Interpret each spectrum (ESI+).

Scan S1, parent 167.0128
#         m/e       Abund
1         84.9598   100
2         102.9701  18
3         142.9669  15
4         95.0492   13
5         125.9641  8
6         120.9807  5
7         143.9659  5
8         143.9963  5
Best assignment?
Reads as inorganic or metal-containing ion. (p = 0.80). RT = 339 s

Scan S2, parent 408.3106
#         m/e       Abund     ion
1         355.2632  100       C24H35O2+ loss of 2 H2O + NH3
2         337.2523  43        C24H33O+ loss of H9NO3
3         373.2733  35        C24H37O3+ loss of H2O + NH3
4         356.2657  17
5         213.1637  13        C16H21+
6         319.2427  10        C24H31+ loss of H11NO4
7         159.1169  10        C12H15+
8         338.2548  9
9         133.1009  6         C10H13+
10        121.1012  4         C9H13+
11        119.0855  4         C9H11+
Annotation?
[M+NH4]+ of C24H38O4; a weak lead is 7alpha-hydroxy-3-oxo-5beta-cholan-24-oate, CC(CCC(=O)O)C1CCC2C3C(O)CC4CC(=O)CCC4(C)C3CCC12C or something close to it. Likely class: Steroids and steroid derivatives. (p = 0.67). RT = 348 s.
Structure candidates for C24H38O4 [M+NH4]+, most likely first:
  Apocholic acid, CC(CCC(=O)O)C1CCC2=C3CCC4CC(O)CCC4(C)C3CC(O)C21C (0.30)
  7alpha-hydroxy-3-oxo-5beta-cholan-24-oate, CC(CCC(=O)O)C1CCC2C3C(O)CC4CC(=O)CCC4(C)C3CCC12C (0.12)
  not listed (0.58)

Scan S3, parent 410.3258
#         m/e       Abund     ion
1         357.2789  100       C24H37O2+ loss of 2 H2O + NH3
2         410.3253  28        C24H44NO4+ precursor
3         81.0701   23        C6H9+
4         407.1649  20
5         289.3503  18
6         145.1018  18        C11H13+
7         215.1799  18        C16H23+
8         161.1329  18        C12H17+
9         369.3898  17
10        330.3272  15
11        63.0098   11
Annotation?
[M+NH4]+ of C24H40O4; best candidate, uncertain: Hyodeoxycholic acid, CC(CCC(=O)O)C1CCC2C3CC(O)C4CC(O)CCC4(C)C3CCC12C. (p = 0.64). RT = 344 s.
Structure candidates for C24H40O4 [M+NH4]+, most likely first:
  Hyodeoxycholic acid, CC(CCC(=O)O)C1CCC2C3CC(O)C4CC(O)CCC4(C)C3CCC12C (0.64)
  ChenoDeoxyCholic acid, CC(CCC(=O)O)C1CCC2C3C(O)CC4CC(O)CCC4(C)C3CCC12C (0.05)
  CC1CCC2(C)C(C1)CC(O)C1C3CCC(C(C)CCC(=O)O)C3C(O)CC12 (0.04)
  CC(CCC(=O)O)C1CCC2C3CCC4CC(O)CCC4(C)C3C(O)CC12C (0.04)
  not listed (0.23)

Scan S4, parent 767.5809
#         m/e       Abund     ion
1         357.2788  100       C24H37O2+
2         339.2682  13        C24H35O+
3         358.2815  12
4         215.1796  9         C16H23+
5         321.2574  8         C24H33+
6         135.1164  7         C10H15+
7         81.0700   6         C6H9+
8         195.1380  6         C12H19O2+
9         221.1535  6         C14H21O2+
10        147.1169  6         C11H15+
11        229.1958  6         C17H25+
12        149.1324  5         C11H17+
13        175.1478  5         C13H19+
14        161.1325  5         C12H17+
15        95.0855   5         C7H11+
16        107.0855  5         C8H11+
17        247.1683  5         C16H23O2+
18        121.1010  5         C9H13+
19        243.2118  4         C18H27+
20        189.1642  4         C14H21+
Which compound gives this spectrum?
[M+H]+ of C48H78O7; a weak lead is CC(CCC(=O)OC1CCC2(C)C(CCC3C2CC(O)C2(C)C(C(C)CCC(=O)O)CCC32)C1)C1CCC2C3CCC4CC(O)CCC4(C)C3CC(O)C12C or something close to it. (p = 0.51). RT = 346 s

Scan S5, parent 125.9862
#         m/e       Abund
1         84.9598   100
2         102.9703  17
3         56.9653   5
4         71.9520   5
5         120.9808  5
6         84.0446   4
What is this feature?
Reads as calcium adduct ion (CaC3H4NO2+). (p = 0.65). RT = 338 s

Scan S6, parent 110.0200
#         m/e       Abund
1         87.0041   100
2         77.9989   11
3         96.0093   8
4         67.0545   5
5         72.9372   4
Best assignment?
Reads as magnesium adduct ion (MgC2H4N3O+). A better scan would help confirm this. (p = 0.90). RT = 338 s

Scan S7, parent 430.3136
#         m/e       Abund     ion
1         75.0265   100       C3H7S+
2         430.3134  56        C27H44NOS+ precursor
3         92.0529   36        C3H10NS+
4         215.1799  16        C16H23+
5         339.2693  14        C24H35O+ loss of C3H9NS
6         174.0956  13        C8H16NOS+
7         321.2588  9         C24H33+
8         135.1168  9         C10H15+
9         229.1963  8
10        109.1015  5         C8H13+
11        201.1640  5         C15H21+
12        243.1750  5         C17H23O+
13        119.0858  4         C9H11+
14        211.1487  4         C16H19+
Identity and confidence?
Ion C27H44NOS+, likely [M+H-2H2O]+ of C27H47NO3S; structure open. (p = 0.80). RT = 336 s.
Structure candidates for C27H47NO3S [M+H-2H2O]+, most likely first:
  CSCCNC(=O)CCC(C)C1CCC2C3C(O)CC4CC(O)CCC4(C)C3CCC12C (0.24)
  CSCCNC(=O)CCC(C)C1CCC2C3CC(O)C4CC(O)CCC4(C)C3CCC12C (in silico) (0.11)
  CSCCNC(=O)CCC(C)C1CCC2C3CCC4CC(O)CCC4(C)C3CC(O)C12C (0.04)
  not listed (0.61)

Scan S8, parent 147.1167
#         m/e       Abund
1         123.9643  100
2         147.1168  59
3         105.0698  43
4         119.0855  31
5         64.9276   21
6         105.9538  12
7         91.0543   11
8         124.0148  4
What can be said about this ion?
Best ion formula, uncertain: C11H15+. RT = 347 s

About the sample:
Organism or sample type: Rattus
Mass spectrometer: Q Exactive
Preparation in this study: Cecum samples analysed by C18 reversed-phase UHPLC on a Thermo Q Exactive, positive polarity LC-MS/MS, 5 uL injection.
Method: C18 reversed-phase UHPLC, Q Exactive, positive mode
Material: cecum
Study: SEED - Rat Cecum
MassIVE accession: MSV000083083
